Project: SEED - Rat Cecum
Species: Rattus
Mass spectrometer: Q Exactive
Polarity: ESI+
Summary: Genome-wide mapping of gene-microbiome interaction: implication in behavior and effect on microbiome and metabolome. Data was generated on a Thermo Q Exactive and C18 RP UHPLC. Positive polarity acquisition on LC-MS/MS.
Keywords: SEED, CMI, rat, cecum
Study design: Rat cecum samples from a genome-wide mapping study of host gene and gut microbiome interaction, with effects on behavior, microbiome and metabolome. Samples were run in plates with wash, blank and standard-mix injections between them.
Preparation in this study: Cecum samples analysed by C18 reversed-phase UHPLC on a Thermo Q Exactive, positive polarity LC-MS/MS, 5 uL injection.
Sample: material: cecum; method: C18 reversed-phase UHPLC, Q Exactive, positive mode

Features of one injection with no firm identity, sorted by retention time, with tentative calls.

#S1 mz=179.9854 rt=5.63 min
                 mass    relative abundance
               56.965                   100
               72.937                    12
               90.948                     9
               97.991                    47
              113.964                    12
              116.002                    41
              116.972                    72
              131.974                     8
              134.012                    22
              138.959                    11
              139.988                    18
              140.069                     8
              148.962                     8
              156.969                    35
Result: Likely inorganic or metal-containing ion. Estimated probability 0.80.

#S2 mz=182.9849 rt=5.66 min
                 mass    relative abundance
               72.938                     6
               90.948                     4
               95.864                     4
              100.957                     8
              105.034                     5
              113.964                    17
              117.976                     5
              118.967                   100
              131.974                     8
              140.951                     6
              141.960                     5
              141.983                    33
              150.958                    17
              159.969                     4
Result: Likely inorganic or metal-containing ion. Estimated probability 0.80.

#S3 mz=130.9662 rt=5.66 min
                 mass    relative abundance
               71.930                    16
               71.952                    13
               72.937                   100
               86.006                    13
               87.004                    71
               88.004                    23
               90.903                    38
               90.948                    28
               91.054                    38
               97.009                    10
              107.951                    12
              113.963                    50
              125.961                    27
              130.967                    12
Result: Likely inorganic or metal-containing ion. Estimated probability 0.80.

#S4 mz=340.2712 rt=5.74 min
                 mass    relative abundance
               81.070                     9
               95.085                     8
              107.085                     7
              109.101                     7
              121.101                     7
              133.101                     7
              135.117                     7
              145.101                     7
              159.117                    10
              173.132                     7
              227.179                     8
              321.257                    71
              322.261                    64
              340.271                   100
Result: Best ion formula, uncertain: C24H35O+. What was isolated is the M+1 isotope of that ion. Estimated probability 0.90.

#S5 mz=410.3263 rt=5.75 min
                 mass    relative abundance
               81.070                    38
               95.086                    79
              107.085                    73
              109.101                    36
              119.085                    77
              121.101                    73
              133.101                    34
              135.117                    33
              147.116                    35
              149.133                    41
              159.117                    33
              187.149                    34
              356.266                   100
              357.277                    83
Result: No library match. No confident formula. Fragments with one fitting formula: 149.133 C11H17+, 121.101 C9H13+, 119.085 C9H11+, 107.085 C8H11+, 95.086 C7H11+.

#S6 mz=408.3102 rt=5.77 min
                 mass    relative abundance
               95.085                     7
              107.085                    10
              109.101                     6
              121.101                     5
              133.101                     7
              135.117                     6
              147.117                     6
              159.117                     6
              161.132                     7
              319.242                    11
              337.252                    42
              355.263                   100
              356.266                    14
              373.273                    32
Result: Fragments: 373.273 C24H37O3+, 355.263 C24H35O2+, 337.252 C24H33O+, 319.242 C24H31+. Tentatively 7alpha-hydroxy-3-oxo-5beta-cholan-24-oate, CC(CCC(=O)O)C1CCC2C3C(O)CC4CC(=O)CCC4(C)C3CCC12C or a related isomer (C24H38O4, [M+NH4]+). Class: Steroids and steroid derivatives. Estimated probability 0.68.
Possible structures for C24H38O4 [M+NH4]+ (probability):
Apocholic acid, CC(CCC(=O)O)C1CCC2=C3CCC4CC(O)CCC4(C)C3CC(O)C21C (30%)
7alpha-hydroxy-3-oxo-5beta-cholan-24-oate, CC(CCC(=O)O)C1CCC2C3C(O)CC4CC(=O)CCC4(C)C3CCC12C (12%)
something else (58%)

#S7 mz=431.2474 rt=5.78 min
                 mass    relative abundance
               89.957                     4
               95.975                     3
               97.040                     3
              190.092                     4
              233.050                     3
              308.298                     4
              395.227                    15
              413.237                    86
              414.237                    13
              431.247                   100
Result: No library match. Tentative formulas, best first: C23H35N4O2S+ 0.13. Mass differences fit H2O to 413.237, 2 H2O to 395.227.

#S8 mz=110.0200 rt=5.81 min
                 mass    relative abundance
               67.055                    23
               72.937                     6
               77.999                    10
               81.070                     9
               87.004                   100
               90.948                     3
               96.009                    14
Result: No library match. No confident formula.

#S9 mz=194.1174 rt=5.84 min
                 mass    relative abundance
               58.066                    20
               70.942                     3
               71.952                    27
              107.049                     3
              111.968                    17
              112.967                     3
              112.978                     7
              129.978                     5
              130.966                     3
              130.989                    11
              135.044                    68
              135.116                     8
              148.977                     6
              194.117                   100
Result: C11H16NO2+; most likely C11H16NO2 as [M]+. No structure assigned. Estimated probability 0.80.
Possible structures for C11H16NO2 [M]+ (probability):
(4-carboxyphenyl)methyl-trimethylazanium, C[N+](C)(C)Cc1ccc(C(=O)O)cc1 (48%)
(3-carboxyphenyl)methyl-trimethylazanium, C[N+](C)(C)Cc1cccc(C(=O)O)c1 (3%)
something else (49%)

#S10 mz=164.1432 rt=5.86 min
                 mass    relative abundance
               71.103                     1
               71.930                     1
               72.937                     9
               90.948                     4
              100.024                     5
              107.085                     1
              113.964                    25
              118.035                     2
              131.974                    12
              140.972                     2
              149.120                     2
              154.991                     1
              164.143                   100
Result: Likely inorganic or metal-containing ion. Estimated probability 0.80.

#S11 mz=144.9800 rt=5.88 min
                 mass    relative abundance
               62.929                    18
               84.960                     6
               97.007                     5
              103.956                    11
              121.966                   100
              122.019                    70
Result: Likely inorganic or metal-containing ion. Estimated probability 0.80.

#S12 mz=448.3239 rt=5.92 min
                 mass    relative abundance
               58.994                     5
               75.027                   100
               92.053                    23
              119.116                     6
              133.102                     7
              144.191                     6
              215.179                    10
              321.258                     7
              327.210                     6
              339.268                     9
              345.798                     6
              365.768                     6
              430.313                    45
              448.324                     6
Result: Fragment formulas: 430.313 C27H44NOS+, 75.027 C3H7S+. Best ion formula, uncertain: C27H46NO2S+. Estimated probability 0.58.
Possible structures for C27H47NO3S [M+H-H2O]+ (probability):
CSCCNC(=O)CCC(C)C1CCC2C3C(O)CC4CC(O)CCC4(C)C3CCC12C (41%)
CSCCNC(=O)CCC(C)C1CCC2C3CCC4CC(O)CCC4(C)C3CC(O)C12C (5%)
something else (54%)

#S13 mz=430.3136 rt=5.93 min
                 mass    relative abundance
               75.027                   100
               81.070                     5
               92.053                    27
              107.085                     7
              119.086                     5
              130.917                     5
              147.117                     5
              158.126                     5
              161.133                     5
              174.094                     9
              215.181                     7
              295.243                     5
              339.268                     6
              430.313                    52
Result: C27H44NOS+; most likely C27H47NO3S as [M+H-2H2O]+. No structure assigned. A better scan would help confirm this. Estimated probability 0.76.
Possible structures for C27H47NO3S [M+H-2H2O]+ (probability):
CSCCNC(=O)CCC(C)C1CCC2C3C(O)CC4CC(O)CCC4(C)C3CCC12C (17%)
CSCCNC(=O)CCC(C)C1CCC2C3CC(O)C4CC(O)CCC4(C)C3CCC12C (in silico) (8%)
CSCCNC(=O)CCC(C)C1CCC2C3CCC4CC(O)CCC4(C)C3CC(O)C12C (3%)
something else (72%)

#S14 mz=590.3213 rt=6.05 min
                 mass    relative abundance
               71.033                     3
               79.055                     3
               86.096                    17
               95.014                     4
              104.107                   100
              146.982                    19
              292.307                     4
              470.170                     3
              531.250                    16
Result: A weak lead: LPC 22:6, C30H50NO7P, [M+Na]+. Estimated probability 0.60.

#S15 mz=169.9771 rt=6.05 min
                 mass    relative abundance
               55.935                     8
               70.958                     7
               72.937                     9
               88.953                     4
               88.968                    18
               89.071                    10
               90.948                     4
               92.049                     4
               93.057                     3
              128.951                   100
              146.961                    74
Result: Likely inorganic or metal-containing ion. Estimated probability 0.80.

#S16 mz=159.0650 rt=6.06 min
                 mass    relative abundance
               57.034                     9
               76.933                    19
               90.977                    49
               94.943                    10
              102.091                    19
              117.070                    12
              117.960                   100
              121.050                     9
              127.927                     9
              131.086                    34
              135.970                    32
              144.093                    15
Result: Likely inorganic or metal-containing ion. Estimated probability 0.80.

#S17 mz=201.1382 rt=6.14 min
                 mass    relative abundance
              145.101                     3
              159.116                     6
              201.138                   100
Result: Peaks explained: 159.116 C12H15+, 145.101 C11H13+. C13H17N2+; most likely C13H16N2 as [M+H]+. No structure assigned. Estimated probability 0.82.

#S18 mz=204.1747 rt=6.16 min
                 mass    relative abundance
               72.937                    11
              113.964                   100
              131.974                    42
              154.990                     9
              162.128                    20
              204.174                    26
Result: Ion formula C14H22N+; adduct and structure open. This ion alone may not settle the call. Some main peaks are unassigned, so the spectrum may be mixed.

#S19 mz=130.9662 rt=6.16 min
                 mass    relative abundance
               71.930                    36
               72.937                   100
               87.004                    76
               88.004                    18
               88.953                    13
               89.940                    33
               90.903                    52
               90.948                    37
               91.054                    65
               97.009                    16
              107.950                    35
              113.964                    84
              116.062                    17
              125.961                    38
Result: Likely inorganic or metal-containing ion. Estimated probability 0.80.

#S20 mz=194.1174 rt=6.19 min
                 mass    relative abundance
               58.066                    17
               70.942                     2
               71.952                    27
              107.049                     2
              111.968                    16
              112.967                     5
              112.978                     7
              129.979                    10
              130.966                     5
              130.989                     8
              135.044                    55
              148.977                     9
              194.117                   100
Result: Assigned ions: 135.044 C8H7O2+, 58.066 C3H8N+. C11H16NO2+; most likely C11H16NO2 as [M]+. No structure assigned.

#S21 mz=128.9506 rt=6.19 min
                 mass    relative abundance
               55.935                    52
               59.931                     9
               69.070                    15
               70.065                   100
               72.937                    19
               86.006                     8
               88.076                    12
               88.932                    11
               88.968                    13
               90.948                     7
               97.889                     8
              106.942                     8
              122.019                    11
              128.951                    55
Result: Likely iron adduct ion: FeC2H3NO2+. A better scan would help confirm this. Estimated probability 0.95.

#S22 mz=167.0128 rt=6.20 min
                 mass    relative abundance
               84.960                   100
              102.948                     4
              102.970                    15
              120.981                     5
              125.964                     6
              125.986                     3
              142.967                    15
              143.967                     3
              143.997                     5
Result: Likely inorganic or metal-containing ion. Estimated probability 0.80.

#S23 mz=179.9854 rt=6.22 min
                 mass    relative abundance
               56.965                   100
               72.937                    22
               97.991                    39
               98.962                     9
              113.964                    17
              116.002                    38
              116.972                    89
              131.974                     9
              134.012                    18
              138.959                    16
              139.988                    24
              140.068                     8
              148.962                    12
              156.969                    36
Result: Likely inorganic or metal-containing ion. Estimated probability 0.80.

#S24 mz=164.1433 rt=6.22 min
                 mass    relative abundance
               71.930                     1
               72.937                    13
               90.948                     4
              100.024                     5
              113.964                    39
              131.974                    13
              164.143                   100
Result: Likely inorganic or metal-containing ion. Estimated probability 0.80.

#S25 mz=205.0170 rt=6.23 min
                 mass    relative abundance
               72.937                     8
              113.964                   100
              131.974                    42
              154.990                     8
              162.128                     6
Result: Likely inorganic or metal-containing ion. Estimated probability 0.80.

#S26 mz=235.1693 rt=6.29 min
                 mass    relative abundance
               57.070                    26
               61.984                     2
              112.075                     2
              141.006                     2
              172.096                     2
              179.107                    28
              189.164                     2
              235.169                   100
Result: Assigned ions: 179.107 C11H15O2+, 57.070 C4H9+. [M+H]+ of C15H22O2; best candidate, uncertain: 3,5-Ditert-butyl-4-hydroxybenzaldehyde, CC(C)(C)c1cc(C=O)cc(C(C)(C)C)c1O. Estimated probability 0.68.
Possible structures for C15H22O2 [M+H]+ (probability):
3,5-Ditert-butyl-4-hydroxybenzaldehyde, CC(C)(C)c1cc(C=O)cc(C(C)(C)C)c1O (68%)
3,5-Di-tert-butylsalicylaldehyde, CC(C)(C)c1cc(C=O)c(O)c(C(C)(C)C)c1 (19%)
3,5-Di-tert-butylbenzoic acid, CC(C)(C)c1cc(C(=O)O)cc(C(C)(C)C)c1 (3%)
something else (10%)

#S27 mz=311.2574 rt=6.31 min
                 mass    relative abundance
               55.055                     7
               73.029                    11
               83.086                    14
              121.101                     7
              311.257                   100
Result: Peaks explained: 121.101 C9H13+, 83.086 C6H11+, 73.029 C3H5O2+, 55.055 C4H7+. C19H35O3+; most likely C19H34O3 as [M+H]+. No structure assigned. Estimated probability 0.79.
Possible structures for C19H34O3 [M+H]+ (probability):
S-Methoprene, COC(C)(C)CCCC(C)CC=CC(C)=CC(=O)OC(C)C (38%)
dicyclohexyloxymethoxycyclohexane, C1CCC(OC(OC2CCCCC2)OC2CCCCC2)CC1 (8%)
something else (54%)

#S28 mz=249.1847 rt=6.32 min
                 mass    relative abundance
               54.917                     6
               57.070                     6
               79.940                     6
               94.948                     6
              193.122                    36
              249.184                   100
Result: Fragments: 193.122 C12H17O2+, 57.070 C4H9+. C16H25O2+; most likely C16H24O2 as [M+H]+. No structure assigned. Estimated probability 0.89.
Possible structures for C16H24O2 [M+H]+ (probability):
3',5'-Bis(tert-butyl)-4'-hydroxyacetophenone, CC(=O)c1cc(C(C)(C)C)c(O)c(C(C)(C)C)c1 (46%)
4-tert-butyl-2,2,6,7-tetramethyl-3H-1-benzofuran-5-ol, Cc1c(C)c2c(c(C(C)(C)C)c1O)CC(C)(C)O2 (10%)
something else (44%)

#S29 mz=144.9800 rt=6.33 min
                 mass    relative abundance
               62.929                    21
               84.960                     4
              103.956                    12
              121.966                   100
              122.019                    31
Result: Likely inorganic or metal-containing ion. Estimated probability 0.80.
